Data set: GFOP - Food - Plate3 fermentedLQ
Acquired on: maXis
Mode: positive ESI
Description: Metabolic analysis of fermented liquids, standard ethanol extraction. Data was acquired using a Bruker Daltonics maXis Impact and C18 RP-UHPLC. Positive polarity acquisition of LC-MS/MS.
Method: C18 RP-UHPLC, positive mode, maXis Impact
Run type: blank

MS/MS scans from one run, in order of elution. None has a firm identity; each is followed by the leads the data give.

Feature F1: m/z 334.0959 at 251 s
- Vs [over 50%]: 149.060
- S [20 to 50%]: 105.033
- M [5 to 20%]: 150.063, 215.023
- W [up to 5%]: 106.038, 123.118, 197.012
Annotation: Formula candidates: C15H17N3O4P+ (100% of fragment height).

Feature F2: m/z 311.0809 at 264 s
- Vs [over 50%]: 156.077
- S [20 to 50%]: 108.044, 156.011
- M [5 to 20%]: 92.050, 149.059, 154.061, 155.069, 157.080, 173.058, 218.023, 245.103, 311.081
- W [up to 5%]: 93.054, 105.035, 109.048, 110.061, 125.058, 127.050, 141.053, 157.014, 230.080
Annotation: [M+H]+ of C12H14N4O4S, probably Sulfadimethoxine, COc1cc(NS(=O)(=O)c2ccc(N)cc2)nc(OC)n1. Likely class: Benzene and substituted derivatives. Confidence 0.79.
Ranked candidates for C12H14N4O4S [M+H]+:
- Sulfadimethoxine, COc1cc(NS(=O)(=O)c2ccc(N)cc2)nc(OC)n1: 0.79
- sulphamoprine, COc1cc(OC)nc(NS(=O)(=O)c2ccc(N)cc2)n1: 0.09
- Sulfadoxine, COc1ncnc(NS(=O)(=O)c2ccc(N)cc2)c1OC: 0.05
- something else: 0.07
Fragment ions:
- 311.081 C12H15N4O4S+ (precursor)
- 245.103 C12H13N4O2+ loss of H2O2S
- 218.023 C6H8N3O4S+ (piece *S(=O)(=O)Nc1cc(OC)nc(OC)n1)
- 156.077 C6H10N3O2+ (piece *Nc1cc(OC)nc(OC)n1)
- 156.011 C6H6NO2S+ (piece *S(=O)(=O)c1ccc(N)cc1)
- 154.061 C6H8N3O2+ (piece *Nc1cc(OC)nc(OC)n1)
- 149.059 C9H9O2+ loss of C3H6N4O2S
- 108.044 C6H6NO+
- 92.050 C6H6N+ (piece *c1ccc(N)cc1)

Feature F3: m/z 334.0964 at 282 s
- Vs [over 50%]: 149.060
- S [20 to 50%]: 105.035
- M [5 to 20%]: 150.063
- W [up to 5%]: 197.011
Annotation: Not annotated.

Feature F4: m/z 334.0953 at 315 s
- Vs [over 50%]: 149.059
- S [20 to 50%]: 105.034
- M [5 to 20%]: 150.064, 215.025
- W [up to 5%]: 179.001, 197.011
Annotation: Formula candidates: C15H17N3O4P+ (100% of fragment height).

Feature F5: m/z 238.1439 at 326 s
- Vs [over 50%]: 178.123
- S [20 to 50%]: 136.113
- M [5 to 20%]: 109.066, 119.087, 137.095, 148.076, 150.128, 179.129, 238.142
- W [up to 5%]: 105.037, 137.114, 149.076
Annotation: Ion C13H20NO3+, likely [M+H]+ of C13H19NO3; structure open. Confidence 0.86.
Fragment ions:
- 238.142 C13H20NO3+ (precursor)
- 178.123 C11H16NO+ loss of C2H4O2
- 150.128 C10H16N+ loss of C3H4O3
- 148.076 C9H10NO+ loss of C4H10O2
- 136.113 C9H14N+ loss of C4H6O3
- 119.087 C9H11+ loss of C4H9NO3
- 109.066 C7H9O+ loss of C6H11NO2

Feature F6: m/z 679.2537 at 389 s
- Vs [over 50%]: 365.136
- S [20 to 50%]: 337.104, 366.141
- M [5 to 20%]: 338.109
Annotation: Formula candidates: C40H39O10+ (95% of fragment height).

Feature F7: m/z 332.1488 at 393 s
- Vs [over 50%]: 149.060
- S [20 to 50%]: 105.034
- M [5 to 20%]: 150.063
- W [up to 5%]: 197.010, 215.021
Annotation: Likely Diethylene glycol dibenzoate, O=C(OCCOCCOC(=O)c1ccccc1)c1ccccc1 or a close isomer (C18H18O5, [M+NH4]+). Likely class: Benzene and substituted derivatives. Confidence 0.89.
Ranked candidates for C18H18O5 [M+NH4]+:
- Diethylene glycol dibenzoate, O=C(OCCOCCOC(=O)c1ccccc1)c1ccccc1: 0.49
- something else: 0.51
Fragment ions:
- 149.060 C9H9O2+ loss of C9H13NO3
- 105.034 C7H5O+

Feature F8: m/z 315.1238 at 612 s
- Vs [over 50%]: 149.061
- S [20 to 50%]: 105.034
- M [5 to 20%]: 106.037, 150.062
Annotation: Likely Diethylene glycol dibenzoate, O=C(OCCOCCOC(=O)c1ccccc1)c1ccccc1 or a close isomer (C18H18O5, [M+H]+). Confidence 0.89.
Ranked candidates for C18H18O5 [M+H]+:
- Diethylene glycol dibenzoate, O=C(OCCOCCOC(=O)c1ccccc1)c1ccccc1: 0.42
- something else: 0.58
Fragment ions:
- 149.061 C9H9O2+ loss of C9H10O3
- 105.034 C7H5O+

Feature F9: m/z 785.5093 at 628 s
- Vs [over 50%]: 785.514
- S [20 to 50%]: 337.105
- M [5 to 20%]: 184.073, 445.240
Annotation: A weak lead: PS 35:5, C41H70NO10P, [M+NH4]+. Confidence 0.53.
Fragment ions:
- 785.514 C41H74N2O10P+ (precursor)
- 184.073 C5H15NO4P+

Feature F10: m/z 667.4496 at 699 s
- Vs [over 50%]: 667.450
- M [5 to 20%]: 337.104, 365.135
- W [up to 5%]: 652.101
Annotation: Best ion formula, uncertain: C44H55N6+. Confidence 0.51.
Fragment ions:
- 667.450 C44H55N6+ (precursor)
- 365.135 C29H17+

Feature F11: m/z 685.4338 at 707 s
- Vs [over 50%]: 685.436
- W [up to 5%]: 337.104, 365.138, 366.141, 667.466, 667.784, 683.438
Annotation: Best ion formula, uncertain: C42H63NaO4P+. Another ion of the same compound would help confirm this.

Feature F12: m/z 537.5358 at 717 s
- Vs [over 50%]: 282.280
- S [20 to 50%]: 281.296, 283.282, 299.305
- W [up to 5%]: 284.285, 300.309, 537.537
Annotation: [M+H]+ of C34H68N2O2; a weak lead is N-[2-(hexadecanoylamino)ethyl]hexadecanamide, CCCCCCCCCCCCCCCC(=O)NCCNC(=O)CCCCCCCCCCCCCCC or something close to it. Likely class: Fatty Acyls. Confidence 0.68.
Ranked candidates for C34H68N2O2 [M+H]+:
- N-[2-(hexadecanoylamino)ethyl]hexadecanamide, CCCCCCCCCCCCCCCC(=O)NCCNC(=O)CCCCCCCCCCCCCCC: 0.68
- something else: 0.32
Fragment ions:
- 537.537 C34H69N2O2+ (precursor)
- 299.305 C18H39N2O+
- 282.280 C18H36NO+
- 281.296 C18H37N2+

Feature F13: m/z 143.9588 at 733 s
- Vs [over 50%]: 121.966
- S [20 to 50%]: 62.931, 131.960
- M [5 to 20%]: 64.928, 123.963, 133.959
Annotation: Likely inorganic or metal-containing ion. Confidence 0.80.

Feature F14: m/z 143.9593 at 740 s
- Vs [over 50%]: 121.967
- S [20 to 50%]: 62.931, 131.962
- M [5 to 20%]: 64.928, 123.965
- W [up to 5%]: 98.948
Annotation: Likely inorganic or metal-containing ion. Confidence 0.80.

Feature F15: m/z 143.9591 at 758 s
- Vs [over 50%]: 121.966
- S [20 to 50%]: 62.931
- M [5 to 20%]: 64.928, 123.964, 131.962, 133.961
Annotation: Likely inorganic or metal-containing ion. Confidence 0.80.

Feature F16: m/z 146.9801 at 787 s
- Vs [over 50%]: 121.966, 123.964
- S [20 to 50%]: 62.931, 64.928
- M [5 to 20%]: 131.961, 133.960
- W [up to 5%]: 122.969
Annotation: Likely inorganic or metal-containing ion. Confidence 0.80.

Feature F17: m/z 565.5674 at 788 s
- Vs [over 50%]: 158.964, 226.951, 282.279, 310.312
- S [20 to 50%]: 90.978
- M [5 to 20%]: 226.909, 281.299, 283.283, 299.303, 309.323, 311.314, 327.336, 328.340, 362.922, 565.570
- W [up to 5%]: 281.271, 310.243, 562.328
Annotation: Best ion formula, uncertain: C36H73N2O2+. The call may need more than this one scan. Much of the strong signal is not assigned to this ion.

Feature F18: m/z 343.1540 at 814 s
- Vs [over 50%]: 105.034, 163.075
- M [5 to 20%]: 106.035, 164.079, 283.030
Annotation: Tentatively Di(propylene glycol) dibenzoate, CC(COCC(C)OC(=O)c1ccccc1)OC(=O)c1ccccc1 (C20H22O5, [M+H]+). Likely class: Benzene and substituted derivatives. Confidence 0.61.
Ranked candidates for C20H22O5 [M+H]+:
- Di(propylene glycol) dibenzoate, CC(COCC(C)OC(=O)c1ccccc1)OC(=O)c1ccccc1: 0.61
- 2-(2-benzoyloxypropoxy)propyl benzoate, CC(COC(=O)c1ccccc1)OCC(C)OC(=O)c1ccccc1: 0.15
- 3-(3-benzoyloxypropoxy)propyl benzoate, O=C(OCCCOCCCOC(=O)c1ccccc1)c1ccccc1: 0.11
- 2-(1-benzoyloxypropan-2-yloxy)propyl benzoate, CC(COC(=O)c1ccccc1)OC(C)COC(=O)c1ccccc1: 0.06
- something else: 0.07
Fragment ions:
- 163.075 C10H11O2+ loss of C10H12O3
- 105.034 C7H5O+

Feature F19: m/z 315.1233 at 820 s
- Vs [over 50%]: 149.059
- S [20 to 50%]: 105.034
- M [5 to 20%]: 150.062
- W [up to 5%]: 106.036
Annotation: Likely Diethylene glycol dibenzoate, O=C(OCCOCCOC(=O)c1ccccc1)c1ccccc1 or a close isomer (C18H18O5, [M+H]+). Confidence 0.89.
Ranked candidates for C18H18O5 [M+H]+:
- Diethylene glycol dibenzoate, O=C(OCCOCCOC(=O)c1ccccc1)c1ccccc1: 0.42
- something else: 0.58
Fragment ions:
- 149.059 C9H9O2+ loss of C9H10O3
- 105.034 C7H5O+

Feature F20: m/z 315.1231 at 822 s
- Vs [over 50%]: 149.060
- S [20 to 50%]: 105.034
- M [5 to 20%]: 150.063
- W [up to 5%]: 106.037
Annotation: Likely Diethylene glycol dibenzoate, O=C(OCCOCCOC(=O)c1ccccc1)c1ccccc1 or a close isomer (C18H18O5, [M+H]+). Confidence 0.89.
Ranked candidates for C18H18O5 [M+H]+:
- Diethylene glycol dibenzoate, O=C(OCCOCCOC(=O)c1ccccc1)c1ccccc1: 0.42
- something else: 0.58
Fragment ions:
- 149.060 C9H9O2+ loss of C9H10O3
- 105.034 C7H5O+
